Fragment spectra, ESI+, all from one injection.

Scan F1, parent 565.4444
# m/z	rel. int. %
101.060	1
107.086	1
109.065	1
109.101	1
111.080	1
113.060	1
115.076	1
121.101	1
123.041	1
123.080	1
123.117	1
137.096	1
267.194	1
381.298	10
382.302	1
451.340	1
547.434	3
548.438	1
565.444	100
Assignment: Losses from the precursor: H2O to 547.434. Formula candidates: C32H62NaO6+ 0.68. Top candidate: [M+Na]+ of C32H62O6. Assuming C32H62NaO6+: assigned ions: 547.434 C32H60NaO5+, 451.340 C25H48NaO5+, 381.298 C21H42NaO4+, 137.096 C9H13O+, 115.076 C6H11O2+, 113.060 C6H9O2+, 111.080 C7H11O+, 109.101 C8H13+, 109.065 C7H9O+, 107.086 C8H11+, 101.060 C5H9O2+. Elutes at 494 s.

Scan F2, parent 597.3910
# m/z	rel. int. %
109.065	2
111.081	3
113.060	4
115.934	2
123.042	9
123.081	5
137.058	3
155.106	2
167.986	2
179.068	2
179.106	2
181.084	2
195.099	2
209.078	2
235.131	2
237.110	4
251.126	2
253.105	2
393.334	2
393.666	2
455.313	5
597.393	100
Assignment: Ion formula C35H58KO5+; adduct and structure open. Another ion of the same compound would help confirm this. Elutes at 493 s.

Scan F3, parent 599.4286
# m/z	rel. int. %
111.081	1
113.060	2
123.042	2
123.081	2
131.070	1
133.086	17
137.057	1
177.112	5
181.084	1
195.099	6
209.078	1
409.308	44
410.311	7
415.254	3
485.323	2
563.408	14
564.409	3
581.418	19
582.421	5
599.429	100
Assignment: Best ion formula, uncertain: C35H60NaO6+. Confidence 0.59. Elutes at 466 s.
Annotated peaks: 195.099: C9H16NaO3+; 409.308: C26H42NaO2+; 581.418: C35H58NaO5+ (H2O lost); 599.429: C35H60NaO6+ (precursor)

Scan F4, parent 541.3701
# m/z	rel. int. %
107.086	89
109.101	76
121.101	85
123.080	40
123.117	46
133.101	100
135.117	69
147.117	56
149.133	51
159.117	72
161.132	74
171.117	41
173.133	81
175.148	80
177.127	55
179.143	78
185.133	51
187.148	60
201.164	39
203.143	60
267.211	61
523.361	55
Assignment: Losses from the precursor: H2O to 523.361. Formula candidates: C34H53O3S+ 0.53; C37H49O3+ 0.22; C28H54NaO8+ 0.19. Assuming C34H53O3S+: fragments: 523.361 C34H51O2S+, 267.211 C20H27+, 203.143 C14H19O+, 201.164 C15H21+, 187.148 C14H19+, 185.133 C14H17+, 179.143 C12H19O+, 177.127 C12H17O+, 175.148 C13H19+, 173.133 C13H17+, 171.117 C13H15+, 161.132 C12H17+, 159.117 C12H15+, 149.133 C11H17+, 147.117 C11H15+, 135.117 C10H15+, 133.101 C10H13+, 109.101 C8H13+, 107.086 C8H11+. Elutes at 477 s.

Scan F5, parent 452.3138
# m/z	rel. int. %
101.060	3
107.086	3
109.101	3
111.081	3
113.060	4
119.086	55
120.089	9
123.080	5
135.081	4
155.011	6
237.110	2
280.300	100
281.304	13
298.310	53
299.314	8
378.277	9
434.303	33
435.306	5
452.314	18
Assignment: A weak lead: LPE O-17:1, C22H46NO6P, [M+H]+. Confidence 0.61. Elutes at 451 s.
Annotated peaks: 119.086: C9H11+; 155.011: C3H8O5P+; 280.300: C19H38N+; 298.310: C19H40NO+; 378.277: C19H41NO4P+ (C3H6O2 lost); 434.303: C22H45NO5P+ (H2O lost); 452.314: C22H47NO6P+ (precursor)

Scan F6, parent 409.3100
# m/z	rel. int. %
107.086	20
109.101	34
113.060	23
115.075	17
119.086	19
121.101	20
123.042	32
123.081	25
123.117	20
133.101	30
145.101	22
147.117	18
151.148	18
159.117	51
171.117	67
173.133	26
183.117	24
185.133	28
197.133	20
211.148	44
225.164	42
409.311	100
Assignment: Best ion formula, uncertain: C28H41O2+. Confidence 0.59. Elutes at 494 s.
Annotated peaks: 107.086: C8H11+; 109.101: C8H13+; 113.060: C6H9O2+; 115.075: C6H11O2+; 119.086: C9H11+; 133.101: C10H13+; 145.101: C11H13+; 147.117: C11H15+; 151.148: C11H19+; 159.117: C12H15+; 171.117: C13H15+; 173.133: C13H17+; 183.117: C14H15+; 185.133: C14H17+; 197.133: C15H17+; 211.148: C16H19+; 225.164: C17H21+; 409.311: C28H41O2+ (precursor)

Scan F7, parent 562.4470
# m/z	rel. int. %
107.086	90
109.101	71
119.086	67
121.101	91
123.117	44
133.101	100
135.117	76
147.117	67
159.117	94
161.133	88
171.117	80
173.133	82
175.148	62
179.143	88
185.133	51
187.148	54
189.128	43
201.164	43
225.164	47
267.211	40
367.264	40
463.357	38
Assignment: Best ion formula, uncertain: C34H60NO5+. Confidence 0.86. Elutes at 465 s.
Annotated peaks: 107.086: C8H11+; 109.101: C8H13+; 119.086: C9H11+; 133.101: C10H13+; 135.117: C10H15+; 147.117: C11H15+; 159.117: C12H15+; 161.133: C12H17+; 171.117: C13H15+; 173.133: C13H17+; 175.148: C13H19+; 179.143: C12H19O+; 185.133: C14H17+; 187.148: C14H19+; 189.128: C13H17O+; 201.164: C15H21+; 225.164: C17H21+; 267.211: C20H27+; 463.357: C32H47O2+ (C2H13NO3 lost)

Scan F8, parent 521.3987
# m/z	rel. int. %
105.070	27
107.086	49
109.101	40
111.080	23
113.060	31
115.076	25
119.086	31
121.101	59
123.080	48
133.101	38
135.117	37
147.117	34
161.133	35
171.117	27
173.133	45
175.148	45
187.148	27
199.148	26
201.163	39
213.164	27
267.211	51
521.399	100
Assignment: Formula candidates: C35H53O3+ 0.84. Top candidate: [M+H]+ of C35H52O3. Assuming C35H53O3+: main product ions: 267.211 C20H27+, 213.164 C16H21+, 201.163 C15H21+, 199.148 C15H19+, 187.148 C14H19+, 175.148 C13H19+, 173.133 C13H17+, 171.117 C13H15+, 161.133 C12H17+, 147.117 C11H15+, 135.117 C10H15+, 133.101 C10H13+, 119.086 C9H11+, 115.076 C6H11O2+, 113.060 C6H9O2+, 111.080 C7H11O+, 109.101 C8H13+, 107.086 C8H11+, 105.070 C8H9+. Elutes at 448 s.

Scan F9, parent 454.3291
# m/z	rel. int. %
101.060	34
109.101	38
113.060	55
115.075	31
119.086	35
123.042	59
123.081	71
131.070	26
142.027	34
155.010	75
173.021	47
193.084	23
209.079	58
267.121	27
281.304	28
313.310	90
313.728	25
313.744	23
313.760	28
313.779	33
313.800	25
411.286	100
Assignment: Losses from the precursor: C2H8NO4P to 313.310. Small ions: 119.086 C9H11+, 115.075 C6H11O2+, 113.060 C6H9O2+, 109.101 C8H13+, 101.060 C5H9O2+. Formula candidates: C22H49NO6P+ 0.24. Elutes at 450 s.

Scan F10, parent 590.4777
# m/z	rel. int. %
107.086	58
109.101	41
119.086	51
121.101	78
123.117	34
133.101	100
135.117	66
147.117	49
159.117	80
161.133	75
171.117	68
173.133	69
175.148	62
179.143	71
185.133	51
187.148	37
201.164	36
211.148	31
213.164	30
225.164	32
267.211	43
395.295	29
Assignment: Best ion formula, uncertain: C36H64NO5+. Confidence 0.76. Elutes at 484 s.
Annotated peaks: 107.086: C8H11+; 109.101: C8H13+; 119.086: C9H11+; 133.101: C10H13+; 135.117: C10H15+; 147.117: C11H15+; 159.117: C12H15+; 161.133: C12H17+; 171.117: C13H15+; 173.133: C13H17+; 175.148: C13H19+; 179.143: C12H19O+; 185.133: C14H17+; 187.148: C14H19+; 201.164: C15H21+; 211.148: C16H19+; 213.164: C16H21+; 225.164: C17H21+; 267.211: C20H27+

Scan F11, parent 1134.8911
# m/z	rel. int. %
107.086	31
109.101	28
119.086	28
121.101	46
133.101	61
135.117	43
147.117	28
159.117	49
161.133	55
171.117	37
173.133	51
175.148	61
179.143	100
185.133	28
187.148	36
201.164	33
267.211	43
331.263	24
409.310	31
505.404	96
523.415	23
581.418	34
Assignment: Small ions: 173.133 C13H17+, 171.117 C13H15+, 161.133 C12H17+, 159.117 C12H15+, 147.117 C11H15+, 135.117 C10H15+, 133.101 C10H13+, 119.086 C9H11+, 109.101 C8H13+, 107.086 C8H11+. Elutes at 494 s.

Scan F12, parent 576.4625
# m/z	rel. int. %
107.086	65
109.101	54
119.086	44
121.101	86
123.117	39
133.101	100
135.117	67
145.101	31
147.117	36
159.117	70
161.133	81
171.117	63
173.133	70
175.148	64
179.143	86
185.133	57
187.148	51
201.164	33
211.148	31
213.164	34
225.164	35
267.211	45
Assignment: Best ion formula, uncertain: C35H62NO5+. Confidence 0.61. Elutes at 475 s.
Annotated peaks: 107.086: C8H11+; 109.101: C8H13+; 119.086: C9H11+; 133.101: C10H13+; 135.117: C10H15+; 145.101: C11H13+; 147.117: C11H15+; 159.117: C12H15+; 161.133: C12H17+; 171.117: C13H15+; 173.133: C13H17+; 175.148: C13H19+; 179.143: C12H19O+; 185.133: C14H17+; 187.148: C14H19+; 201.164: C15H21+; 211.148: C16H19+; 213.164: C16H21+; 225.164: C17H21+; 267.211: C20H27+

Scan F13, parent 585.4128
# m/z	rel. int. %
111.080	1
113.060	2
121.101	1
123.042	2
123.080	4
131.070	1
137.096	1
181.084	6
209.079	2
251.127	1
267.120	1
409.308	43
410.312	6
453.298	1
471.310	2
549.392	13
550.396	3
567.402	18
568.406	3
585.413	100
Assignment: Best ion formula, uncertain: C36H57O6+. This scan alone may not settle the call. Confidence 0.51. Elutes at 455 s.
Annotated peaks: 113.060: C6H9O2+; 409.308: C28H41O2+; 471.310: C29H43O5+; 549.392: C36H53O4+ (2 H2O lost); 567.402: C36H55O5+ (H2O lost); 585.413: C36H57O6+ (precursor)

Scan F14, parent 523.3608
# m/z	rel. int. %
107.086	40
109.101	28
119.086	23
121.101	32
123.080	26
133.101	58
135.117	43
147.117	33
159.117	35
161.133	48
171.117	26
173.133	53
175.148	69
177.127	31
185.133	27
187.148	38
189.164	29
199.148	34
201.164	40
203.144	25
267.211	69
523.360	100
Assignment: Small ions: 173.133 C13H17+, 171.117 C13H15+, 161.133 C12H17+, 159.117 C12H15+, 147.117 C11H15+, 135.117 C10H15+, 133.101 C10H13+, 119.086 C9H11+, 109.101 C8H13+, 107.086 C8H11+. Formula candidates: C30H51O7+ 0.34; C34H51O2S+ 0.13. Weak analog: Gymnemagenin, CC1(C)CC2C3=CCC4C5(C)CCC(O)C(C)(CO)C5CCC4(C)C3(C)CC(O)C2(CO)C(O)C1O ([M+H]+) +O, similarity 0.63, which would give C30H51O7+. Elutes at 477 s.

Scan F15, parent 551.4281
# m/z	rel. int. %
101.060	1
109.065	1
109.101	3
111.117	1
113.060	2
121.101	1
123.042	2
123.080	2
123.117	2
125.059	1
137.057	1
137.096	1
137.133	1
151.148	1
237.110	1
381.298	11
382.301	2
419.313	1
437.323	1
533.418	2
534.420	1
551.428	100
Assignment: Losses from the precursor: H2O to 533.418. Formula candidates: C31H60NaO6+ 0.60. Top candidate: [M+Na]+ of C31H60O6. Assuming C31H60NaO6+: assigned ions: 533.418 C31H58NaO5+, 437.323 C24H46NaO5+, 419.313 C24H44NaO4+, 237.110 C11H18NaO4+, 151.148 C11H19+, 137.133 C10H17+, 137.096 C9H13O+, 137.057 C6H10NaO2+, 125.059 C7H9O2+, 113.060 C6H9O2+, 111.117 C8H15+, 109.101 C8H13+, 109.065 C7H9O+, 101.060 C5H9O2+. Elutes at 485 s.

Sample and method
Species: Streptomyces sp.
Acquired on: Q Exactive
Run details: method: C18 reversed phase, positive mode DDA, Q Exactive; material: culture extract; extract: methanol; medium: ISP-2 agar; time: 14 days
Title: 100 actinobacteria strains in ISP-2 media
